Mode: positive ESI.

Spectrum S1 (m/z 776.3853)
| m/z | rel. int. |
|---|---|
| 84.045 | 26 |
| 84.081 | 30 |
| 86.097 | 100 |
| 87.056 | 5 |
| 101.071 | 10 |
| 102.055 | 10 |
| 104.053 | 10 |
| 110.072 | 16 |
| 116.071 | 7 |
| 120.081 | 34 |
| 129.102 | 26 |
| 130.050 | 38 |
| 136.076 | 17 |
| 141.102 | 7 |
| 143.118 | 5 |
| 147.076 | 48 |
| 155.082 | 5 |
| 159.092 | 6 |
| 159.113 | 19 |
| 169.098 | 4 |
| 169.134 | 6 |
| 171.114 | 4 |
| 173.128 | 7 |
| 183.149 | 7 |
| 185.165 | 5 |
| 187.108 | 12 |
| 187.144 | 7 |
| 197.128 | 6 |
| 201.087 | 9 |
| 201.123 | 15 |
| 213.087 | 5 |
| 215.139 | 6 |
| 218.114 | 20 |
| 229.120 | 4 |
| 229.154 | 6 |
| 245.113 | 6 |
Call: Small ions: 169.134 C9H17N2O+, 159.113 C7H15N2O2+, 159.092 C10H11N2+, 147.076 C5H11N2O3+, 143.118 C7H15N2O+, 141.102 C7H13N2O+, 136.076 C8H10NO+, 130.050 C5H8NO3+, 116.071 C5H10NO2+, 110.072 C5H8N3+, 102.055 C4H8NO2+, 101.071 C4H9N2O+, 87.056 C3H7N2O+, 86.097 C5H12N+, 84.081 C5H10N+, 84.045 C4H6NO+. tR 5.8 min.

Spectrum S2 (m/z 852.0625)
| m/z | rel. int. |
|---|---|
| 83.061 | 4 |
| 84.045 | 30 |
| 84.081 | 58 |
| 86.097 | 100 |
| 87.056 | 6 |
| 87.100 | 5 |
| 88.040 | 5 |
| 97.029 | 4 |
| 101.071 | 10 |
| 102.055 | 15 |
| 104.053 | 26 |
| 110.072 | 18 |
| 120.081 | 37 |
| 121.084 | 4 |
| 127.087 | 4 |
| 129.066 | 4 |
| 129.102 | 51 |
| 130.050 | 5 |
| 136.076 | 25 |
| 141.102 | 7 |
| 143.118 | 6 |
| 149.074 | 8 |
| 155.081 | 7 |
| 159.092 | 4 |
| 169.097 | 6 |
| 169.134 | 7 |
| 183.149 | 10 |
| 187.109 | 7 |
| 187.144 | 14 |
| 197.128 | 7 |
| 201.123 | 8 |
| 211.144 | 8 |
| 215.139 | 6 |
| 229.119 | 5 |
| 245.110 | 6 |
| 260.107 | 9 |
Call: Small ions: 169.134 C9H17N2O+, 155.081 C7H11N2O2+, 143.118 C7H15N2O+, 141.102 C7H13N2O+, 136.076 C8H10NO+, 110.072 C5H8N3+, 102.055 C4H8NO2+, 101.071 C4H9N2O+, 87.056 C3H7N2O+, 86.097 C5H12N+, 84.081 C5H10N+, 84.045 C4H6NO+. tR 5.8 min.

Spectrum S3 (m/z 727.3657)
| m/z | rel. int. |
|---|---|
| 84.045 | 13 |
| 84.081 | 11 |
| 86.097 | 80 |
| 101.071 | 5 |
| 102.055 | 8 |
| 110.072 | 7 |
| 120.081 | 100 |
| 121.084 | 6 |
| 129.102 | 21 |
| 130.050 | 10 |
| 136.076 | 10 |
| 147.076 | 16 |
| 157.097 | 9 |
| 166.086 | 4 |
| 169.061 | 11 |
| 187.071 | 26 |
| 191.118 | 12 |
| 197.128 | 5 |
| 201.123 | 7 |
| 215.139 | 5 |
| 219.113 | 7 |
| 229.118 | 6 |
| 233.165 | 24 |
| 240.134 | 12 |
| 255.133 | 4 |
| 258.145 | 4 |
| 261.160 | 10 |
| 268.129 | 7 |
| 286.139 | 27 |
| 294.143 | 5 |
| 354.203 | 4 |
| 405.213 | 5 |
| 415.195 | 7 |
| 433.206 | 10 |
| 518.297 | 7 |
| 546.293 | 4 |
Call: Best ion formula, uncertain: C36H51N6O10+. Confidence 0.81. tR 5.4 min.
Peak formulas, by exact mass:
- 84.045: C4H6NO+
- 84.081: C5H10N+
- 86.097: C5H12N+
- 101.071: C4H9N2O+
- 102.055: C4H8NO2+
- 110.072: C5H8N3+
- 130.050: C5H8NO3+
- 136.076: C8H10NO+
- 147.076: C5H11N2O3+
- 157.097: C7H13N2O2+
- 166.086: C9H12NO2+
- 169.061: C7H9N2O3+
- 187.071: C7H11N2O4+
- 191.118: C11H15N2O+
- 197.128: C10H17N2O2+
- 201.123: C9H17N2O3+
- 215.139: C10H19N2O3+
- 219.113: C12H15N2O2+
- 229.118: C10H17N2O4+
- 233.165: C14H21N2O+
- 240.134: C11H18N3O3+
- 258.145: C11H20N3O4+
- 261.160: C15H21N2O2+
- 268.129: C12H18N3O4+
- 286.139: C12H20N3O5+
- 354.203: C17H28N3O5+
- 415.195: C16H27N6O7+
- 546.293: C27H40N5O7+

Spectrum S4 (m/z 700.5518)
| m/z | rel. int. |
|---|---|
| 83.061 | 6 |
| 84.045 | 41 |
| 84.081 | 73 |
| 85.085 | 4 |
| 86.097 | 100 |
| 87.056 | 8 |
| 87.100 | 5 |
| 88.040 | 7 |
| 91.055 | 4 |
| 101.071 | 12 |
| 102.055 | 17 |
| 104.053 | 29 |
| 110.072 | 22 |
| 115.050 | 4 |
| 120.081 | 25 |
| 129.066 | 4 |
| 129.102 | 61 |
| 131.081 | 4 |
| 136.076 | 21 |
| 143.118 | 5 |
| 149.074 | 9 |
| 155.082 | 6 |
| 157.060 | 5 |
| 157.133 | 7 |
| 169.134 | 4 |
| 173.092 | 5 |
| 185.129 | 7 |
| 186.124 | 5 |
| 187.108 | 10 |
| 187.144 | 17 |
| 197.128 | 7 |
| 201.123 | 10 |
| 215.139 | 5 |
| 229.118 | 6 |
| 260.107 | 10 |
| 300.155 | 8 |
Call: Small ions: 173.092 C7H13N2O3+, 157.133 C8H17N2O+, 157.060 C6H9N2O3+, 155.082 C7H11N2O2+, 143.118 C7H15N2O+, 136.076 C8H10NO+, 110.072 C5H8N3+, 102.055 C4H8NO2+, 101.071 C4H9N2O+, 88.040 C3H6NO2+, 87.056 C3H7N2O+, 86.097 C5H12N+, 84.081 C5H10N+, 84.045 C4H6NO+, 83.061 C4H7N2+. tR 5.7 min.

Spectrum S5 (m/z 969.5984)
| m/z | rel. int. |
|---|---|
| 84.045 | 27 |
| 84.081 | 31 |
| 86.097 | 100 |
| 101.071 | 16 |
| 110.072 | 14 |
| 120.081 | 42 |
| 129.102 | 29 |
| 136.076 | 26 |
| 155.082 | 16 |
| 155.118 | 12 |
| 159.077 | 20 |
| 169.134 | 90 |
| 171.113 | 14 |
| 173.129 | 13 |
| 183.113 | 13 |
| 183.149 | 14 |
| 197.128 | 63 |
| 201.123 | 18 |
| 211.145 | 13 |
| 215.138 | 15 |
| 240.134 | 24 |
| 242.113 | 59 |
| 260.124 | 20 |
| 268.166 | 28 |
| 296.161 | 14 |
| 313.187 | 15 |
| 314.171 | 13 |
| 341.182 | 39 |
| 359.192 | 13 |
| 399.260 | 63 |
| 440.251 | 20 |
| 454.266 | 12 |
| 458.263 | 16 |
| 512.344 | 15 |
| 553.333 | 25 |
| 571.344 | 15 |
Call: Small ions: 173.129 C8H17N2O2+, 171.113 C8H15N2O2+, 169.134 C9H17N2O+, 159.077 C6H11N2O3+, 155.118 C8H15N2O+, 155.082 C7H11N2O2+, 136.076 C8H10NO+, 110.072 C5H8N3+, 101.071 C4H9N2O+, 86.097 C5H12N+, 84.081 C5H10N+, 84.045 C4H6NO+. tR 6.0 min.

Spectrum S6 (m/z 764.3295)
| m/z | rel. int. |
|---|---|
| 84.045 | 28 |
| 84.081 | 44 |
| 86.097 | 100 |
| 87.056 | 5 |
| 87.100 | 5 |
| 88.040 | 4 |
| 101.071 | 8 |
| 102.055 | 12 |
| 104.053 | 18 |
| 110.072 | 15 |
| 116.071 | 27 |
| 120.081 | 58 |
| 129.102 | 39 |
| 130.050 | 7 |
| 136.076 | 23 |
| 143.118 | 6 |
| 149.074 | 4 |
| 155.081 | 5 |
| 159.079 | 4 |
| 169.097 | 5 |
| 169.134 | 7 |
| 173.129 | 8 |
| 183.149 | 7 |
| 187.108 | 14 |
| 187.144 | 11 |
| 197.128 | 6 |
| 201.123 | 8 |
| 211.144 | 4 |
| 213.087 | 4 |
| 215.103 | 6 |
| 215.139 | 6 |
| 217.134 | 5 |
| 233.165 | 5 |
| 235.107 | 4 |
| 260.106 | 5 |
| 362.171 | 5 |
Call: Small ions: 173.129 C8H17N2O2+, 169.134 C9H17N2O+, 169.097 C8H13N2O2+, 155.081 C7H11N2O2+, 143.118 C7H15N2O+, 136.076 C8H10NO+, 130.050 C5H8NO3+, 116.071 C5H10NO2+, 110.072 C5H8N3+, 102.055 C4H8NO2+, 101.071 C4H9N2O+, 87.056 C3H7N2O+, 86.097 C5H12N+, 84.081 C5H10N+, 84.045 C4H6NO+. tR 5.9 min.

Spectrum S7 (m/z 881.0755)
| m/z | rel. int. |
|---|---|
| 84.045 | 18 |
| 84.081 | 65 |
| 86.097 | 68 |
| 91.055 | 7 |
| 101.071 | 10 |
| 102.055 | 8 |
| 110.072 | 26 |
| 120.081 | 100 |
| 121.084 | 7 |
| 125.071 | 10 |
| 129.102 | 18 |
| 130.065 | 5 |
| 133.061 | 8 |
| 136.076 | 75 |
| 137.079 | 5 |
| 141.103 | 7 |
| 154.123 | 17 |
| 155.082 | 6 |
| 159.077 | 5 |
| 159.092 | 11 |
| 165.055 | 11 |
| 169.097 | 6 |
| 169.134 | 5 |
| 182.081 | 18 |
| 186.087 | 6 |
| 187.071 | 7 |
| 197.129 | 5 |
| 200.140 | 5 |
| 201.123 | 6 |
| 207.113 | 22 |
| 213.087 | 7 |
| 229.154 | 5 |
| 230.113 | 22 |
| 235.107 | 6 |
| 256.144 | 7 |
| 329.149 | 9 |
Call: Small ions: 169.097 C8H13N2O2+, 159.092 C10H11N2+, 155.082 C7H11N2O2+, 154.123 C9H16NO+, 141.103 C7H13N2O+, 136.076 C8H10NO+, 130.065 C9H8N+, 125.071 C6H9N2O+, 110.072 C5H8N3+, 102.055 C4H8NO2+, 101.071 C4H9N2O+, 91.055 C7H7+, 86.097 C5H12N+, 84.081 C5H10N+, 84.045 C4H6NO+. tR 6.0 min.

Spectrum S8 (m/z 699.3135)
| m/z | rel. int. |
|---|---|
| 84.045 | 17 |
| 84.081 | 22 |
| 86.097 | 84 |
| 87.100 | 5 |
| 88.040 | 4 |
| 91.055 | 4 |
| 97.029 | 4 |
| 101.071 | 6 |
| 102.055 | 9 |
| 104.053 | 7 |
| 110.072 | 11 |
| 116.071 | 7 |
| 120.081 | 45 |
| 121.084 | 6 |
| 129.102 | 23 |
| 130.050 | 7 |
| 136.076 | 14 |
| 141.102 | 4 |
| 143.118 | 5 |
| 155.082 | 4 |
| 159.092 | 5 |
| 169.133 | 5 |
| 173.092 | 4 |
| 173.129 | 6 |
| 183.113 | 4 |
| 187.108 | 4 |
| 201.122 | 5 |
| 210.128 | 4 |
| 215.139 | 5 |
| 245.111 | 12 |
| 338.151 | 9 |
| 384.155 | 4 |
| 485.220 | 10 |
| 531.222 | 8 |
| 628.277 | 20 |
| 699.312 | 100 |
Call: Small ions: 173.129 C8H17N2O2+, 159.092 C10H11N2+, 143.118 C7H15N2O+, 136.076 C8H10NO+, 130.050 C5H8NO3+, 116.071 C5H10NO2+, 110.072 C5H8N3+, 102.055 C4H8NO2+, 101.071 C4H9N2O+, 86.097 C5H12N+, 84.081 C5H10N+, 84.045 C4H6NO+. tR 6.0 min.

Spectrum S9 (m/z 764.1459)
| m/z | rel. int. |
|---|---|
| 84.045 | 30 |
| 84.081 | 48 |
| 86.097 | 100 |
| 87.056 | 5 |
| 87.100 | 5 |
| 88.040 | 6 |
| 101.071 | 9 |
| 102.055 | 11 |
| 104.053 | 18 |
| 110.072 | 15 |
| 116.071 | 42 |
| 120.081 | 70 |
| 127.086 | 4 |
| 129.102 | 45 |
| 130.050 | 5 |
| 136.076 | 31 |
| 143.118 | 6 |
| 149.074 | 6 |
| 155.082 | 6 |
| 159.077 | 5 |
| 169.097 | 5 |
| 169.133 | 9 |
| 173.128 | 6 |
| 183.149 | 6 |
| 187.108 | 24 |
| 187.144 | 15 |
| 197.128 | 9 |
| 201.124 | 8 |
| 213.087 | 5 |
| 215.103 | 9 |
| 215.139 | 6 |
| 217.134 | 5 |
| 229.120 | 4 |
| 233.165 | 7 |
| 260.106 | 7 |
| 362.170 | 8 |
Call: Small ions: 173.128 C8H17N2O2+, 169.133 C9H17N2O+, 169.097 C8H13N2O2+, 159.077 C6H11N2O3+, 155.082 C7H11N2O2+, 143.118 C7H15N2O+, 136.076 C8H10NO+, 116.071 C5H10NO2+, 110.072 C5H8N3+, 102.055 C4H8NO2+, 101.071 C4H9N2O+, 88.040 C3H6NO2+, 87.056 C3H7N2O+, 86.097 C5H12N+, 84.081 C5H10N+, 84.045 C4H6NO+. tR 5.8 min.

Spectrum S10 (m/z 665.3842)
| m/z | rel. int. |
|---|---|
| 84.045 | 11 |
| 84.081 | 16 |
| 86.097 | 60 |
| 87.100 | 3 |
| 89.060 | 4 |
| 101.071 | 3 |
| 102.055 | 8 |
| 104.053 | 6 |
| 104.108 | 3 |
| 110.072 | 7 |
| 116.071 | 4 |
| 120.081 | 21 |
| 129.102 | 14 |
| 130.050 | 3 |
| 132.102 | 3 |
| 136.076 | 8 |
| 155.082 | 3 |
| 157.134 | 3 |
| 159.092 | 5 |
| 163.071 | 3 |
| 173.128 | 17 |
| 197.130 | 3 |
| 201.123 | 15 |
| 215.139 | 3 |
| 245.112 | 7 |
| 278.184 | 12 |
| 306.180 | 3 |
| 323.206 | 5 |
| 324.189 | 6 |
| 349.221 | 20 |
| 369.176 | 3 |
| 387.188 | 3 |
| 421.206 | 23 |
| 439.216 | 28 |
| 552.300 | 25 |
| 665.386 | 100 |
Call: Ion C30H54N6NaO9+, likely [M+Na]+ of C30H54N6O9; structure open. This ion alone may not settle the call. Confidence 0.88. tR 6.0 min.
Peak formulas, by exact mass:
- 84.045: C4H6NO+
- 84.081: C5H10N+
- 86.097: C5H12N+
- 89.060: C4H9O2+
- 101.071: C4H9N2O+
- 102.055: C4H8NO2+
- 104.108: C5H14NO+
- 110.072: C5H8N3+
- 116.071: C5H10NO2+
- 130.050: C5H8NO3+
- 132.102: C6H14NO2+
- 136.076: C8H10NO+
- 155.082: C7H11N2O2+
- 157.134: C8H17N2O+
- 159.092: C10H11N2+
- 173.128: C8H17N2O2+
- 201.123: C9H17N2O3+
- 215.139: C10H19N2O3+
- 369.176: C16H25N4O6+
- 387.188: C16H27N4O7+
- 552.300: C24H43N5NaO8+
- 665.386: precursor

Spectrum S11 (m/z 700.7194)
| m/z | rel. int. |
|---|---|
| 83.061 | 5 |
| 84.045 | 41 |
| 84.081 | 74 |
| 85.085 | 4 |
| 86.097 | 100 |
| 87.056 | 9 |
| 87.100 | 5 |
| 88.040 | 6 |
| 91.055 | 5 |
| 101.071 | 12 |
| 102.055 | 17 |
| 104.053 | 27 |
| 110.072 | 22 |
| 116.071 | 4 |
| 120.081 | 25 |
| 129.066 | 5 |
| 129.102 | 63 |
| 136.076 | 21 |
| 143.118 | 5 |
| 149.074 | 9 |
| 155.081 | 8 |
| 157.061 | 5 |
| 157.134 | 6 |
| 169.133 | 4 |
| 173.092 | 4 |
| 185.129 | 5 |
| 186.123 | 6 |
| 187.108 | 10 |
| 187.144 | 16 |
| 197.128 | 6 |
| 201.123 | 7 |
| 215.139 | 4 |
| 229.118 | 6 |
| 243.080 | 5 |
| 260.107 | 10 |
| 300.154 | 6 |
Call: Small ions: 157.134 C8H17N2O+, 155.081 C7H11N2O2+, 143.118 C7H15N2O+, 136.076 C8H10NO+, 110.072 C5H8N3+, 102.055 C4H8NO2+, 101.071 C4H9N2O+, 91.055 C7H7+, 88.040 C3H6NO2+, 87.056 C3H7N2O+, 86.097 C5H12N+, 84.081 C5H10N+, 84.045 C4H6NO+, 83.061 C4H7N2+. tR 5.7 min.

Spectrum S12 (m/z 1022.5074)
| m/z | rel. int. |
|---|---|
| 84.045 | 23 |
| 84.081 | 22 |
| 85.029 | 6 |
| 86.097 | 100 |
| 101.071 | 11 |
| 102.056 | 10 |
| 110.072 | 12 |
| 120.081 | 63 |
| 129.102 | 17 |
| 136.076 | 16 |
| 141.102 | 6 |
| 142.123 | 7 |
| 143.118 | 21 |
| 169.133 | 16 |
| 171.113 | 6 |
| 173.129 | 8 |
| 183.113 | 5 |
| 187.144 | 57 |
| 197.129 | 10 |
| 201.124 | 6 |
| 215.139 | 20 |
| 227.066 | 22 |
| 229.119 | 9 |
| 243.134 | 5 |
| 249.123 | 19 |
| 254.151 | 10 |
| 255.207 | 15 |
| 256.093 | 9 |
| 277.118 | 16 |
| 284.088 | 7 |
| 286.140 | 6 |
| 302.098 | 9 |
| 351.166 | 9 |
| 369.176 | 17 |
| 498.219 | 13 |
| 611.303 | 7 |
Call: Small ions: 173.129 C8H17N2O2+, 171.113 C8H15N2O2+, 169.133 C9H17N2O+, 143.118 C7H15N2O+, 142.123 C8H16NO+, 136.076 C8H10NO+, 110.072 C5H8N3+, 102.056 C4H8NO2+, 101.071 C4H9N2O+, 86.097 C5H12N+, 85.029 C4H5O2+, 84.081 C5H10N+, 84.045 C4H6NO+. tR 5.7 min.

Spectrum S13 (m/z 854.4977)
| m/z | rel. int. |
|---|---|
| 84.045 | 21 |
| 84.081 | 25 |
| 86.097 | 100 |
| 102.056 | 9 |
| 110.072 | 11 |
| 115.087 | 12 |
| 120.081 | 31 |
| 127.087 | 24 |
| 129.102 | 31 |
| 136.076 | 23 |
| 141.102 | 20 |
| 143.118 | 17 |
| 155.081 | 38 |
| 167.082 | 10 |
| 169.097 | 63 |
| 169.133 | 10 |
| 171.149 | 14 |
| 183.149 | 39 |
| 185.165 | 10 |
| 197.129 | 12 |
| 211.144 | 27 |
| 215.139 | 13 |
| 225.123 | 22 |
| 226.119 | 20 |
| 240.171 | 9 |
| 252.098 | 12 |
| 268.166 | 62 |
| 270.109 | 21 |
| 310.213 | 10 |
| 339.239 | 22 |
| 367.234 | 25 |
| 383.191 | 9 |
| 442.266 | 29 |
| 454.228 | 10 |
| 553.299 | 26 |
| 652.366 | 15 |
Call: Small ions: 171.149 C9H19N2O+, 169.097 C8H13N2O2+, 167.082 C8H11N2O2+, 155.081 C7H11N2O2+, 143.118 C7H15N2O+, 141.102 C7H13N2O+, 136.076 C8H10NO+, 127.087 C6H11N2O+, 115.087 C5H11N2O+, 110.072 C5H8N3+, 102.056 C4H8NO2+, 86.097 C5H12N+, 84.081 C5H10N+, 84.045 C4H6NO+. tR 5.3 min.

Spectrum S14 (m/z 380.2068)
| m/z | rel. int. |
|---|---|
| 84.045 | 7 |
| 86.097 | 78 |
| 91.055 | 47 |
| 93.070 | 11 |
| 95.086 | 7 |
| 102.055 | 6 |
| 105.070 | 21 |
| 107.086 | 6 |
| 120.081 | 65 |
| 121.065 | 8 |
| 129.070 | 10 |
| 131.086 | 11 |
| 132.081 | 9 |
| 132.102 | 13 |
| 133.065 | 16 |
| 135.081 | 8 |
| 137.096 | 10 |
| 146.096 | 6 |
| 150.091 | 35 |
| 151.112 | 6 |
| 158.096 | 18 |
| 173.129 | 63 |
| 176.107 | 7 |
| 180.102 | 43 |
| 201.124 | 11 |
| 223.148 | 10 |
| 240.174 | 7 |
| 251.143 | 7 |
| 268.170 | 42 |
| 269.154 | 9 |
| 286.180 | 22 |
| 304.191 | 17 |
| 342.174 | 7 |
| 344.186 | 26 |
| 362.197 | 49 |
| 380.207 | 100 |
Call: Ion C20H30NO6+, likely [M+H]+ of C20H29NO6; structure open. Confidence 0.82. tR 5.2 min.
Peak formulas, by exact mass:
- 84.045: C4H6NO+
- 86.097: C5H12N+
- 91.055: C7H7+
- 93.070: C7H9+
- 95.086: C7H11+
- 102.055: C4H8NO2+
- 105.070: C8H9+
- 107.086: C8H11+
- 121.065: C8H9O+
- 129.070: C10H9+
- 131.086: C10H11+
- 132.081: C9H10N+
- 132.102: C6H14NO2+
- 133.065: C9H9O+
- 135.081: C9H11O+
- 137.096: C9H13O+
- 146.096: C10H12N+
- 150.091: C9H12NO+
- 151.112: C10H15O+
- 158.096: C11H12N+
- 176.107: C11H14NO+
- 180.102: C10H14NO2+
- 223.148: C17H19+
- 240.174: C17H22N+
- 251.143: C18H19O+
- 268.170: C18H22NO+
- 269.154: C18H21O2+
- 286.180: C18H24NO2+ (C2H6O4 lost)
- 304.191: C18H26NO3+ (C2H4O3 lost)
- 344.186: C20H26NO4+ (2 H2O lost)
- 362.197: C20H28NO5+ (H2O lost)
- 380.207: precursor

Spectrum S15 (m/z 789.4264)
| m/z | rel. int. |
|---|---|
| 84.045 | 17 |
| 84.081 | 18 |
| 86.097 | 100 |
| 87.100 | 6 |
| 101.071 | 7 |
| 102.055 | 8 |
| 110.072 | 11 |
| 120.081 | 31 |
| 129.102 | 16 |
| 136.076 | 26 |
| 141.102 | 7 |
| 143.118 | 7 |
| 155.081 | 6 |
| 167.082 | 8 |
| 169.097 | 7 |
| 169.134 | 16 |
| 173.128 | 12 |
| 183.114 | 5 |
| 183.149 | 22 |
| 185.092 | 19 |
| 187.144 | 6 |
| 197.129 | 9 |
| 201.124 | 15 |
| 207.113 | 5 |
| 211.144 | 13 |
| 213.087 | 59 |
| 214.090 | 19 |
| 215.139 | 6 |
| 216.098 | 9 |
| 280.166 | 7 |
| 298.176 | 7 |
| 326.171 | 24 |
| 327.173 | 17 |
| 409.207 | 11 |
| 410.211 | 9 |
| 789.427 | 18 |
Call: Small ions: 173.128 C8H17N2O2+, 169.134 C9H17N2O+, 169.097 C8H13N2O2+, 167.082 C8H11N2O2+, 155.081 C7H11N2O2+, 143.118 C7H15N2O+, 141.102 C7H13N2O+, 136.076 C8H10NO+, 110.072 C5H8N3+, 102.055 C4H8NO2+, 101.071 C4H9N2O+, 86.097 C5H12N+, 84.081 C5H10N+, 84.045 C4H6NO+. tR 5.4 min.

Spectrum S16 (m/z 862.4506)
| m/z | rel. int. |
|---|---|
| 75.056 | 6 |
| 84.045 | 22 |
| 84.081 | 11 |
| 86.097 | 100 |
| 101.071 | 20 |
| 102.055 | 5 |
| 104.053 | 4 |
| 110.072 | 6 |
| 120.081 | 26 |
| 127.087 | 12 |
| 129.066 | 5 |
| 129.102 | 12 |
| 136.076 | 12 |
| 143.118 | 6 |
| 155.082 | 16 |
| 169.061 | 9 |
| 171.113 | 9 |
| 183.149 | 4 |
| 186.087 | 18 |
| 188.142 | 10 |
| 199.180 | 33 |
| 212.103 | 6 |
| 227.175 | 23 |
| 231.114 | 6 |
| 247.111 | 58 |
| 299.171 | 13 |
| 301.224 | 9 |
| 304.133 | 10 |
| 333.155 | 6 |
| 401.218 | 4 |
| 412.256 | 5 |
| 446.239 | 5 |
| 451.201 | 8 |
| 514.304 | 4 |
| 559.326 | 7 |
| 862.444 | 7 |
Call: Small ions: 171.113 C8H15N2O2+, 169.061 C7H9N2O3+, 155.082 C7H11N2O2+, 143.118 C7H15N2O+, 136.076 C8H10NO+, 127.087 C6H11N2O+, 110.072 C5H8N3+, 101.071 C4H9N2O+, 86.097 C5H12N+, 84.081 C5H10N+, 84.045 C4H6NO+. tR 5.4 min.

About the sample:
Organism listed for the study: Lingulodinium
Acquired on: Q Exactive
Preparation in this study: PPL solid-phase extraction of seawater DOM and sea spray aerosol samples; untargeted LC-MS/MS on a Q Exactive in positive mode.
Sample: setting: coastal pier, red tide bloom; material: seawater dissolved organic matter (PPL extracted); method: positive mode
Study: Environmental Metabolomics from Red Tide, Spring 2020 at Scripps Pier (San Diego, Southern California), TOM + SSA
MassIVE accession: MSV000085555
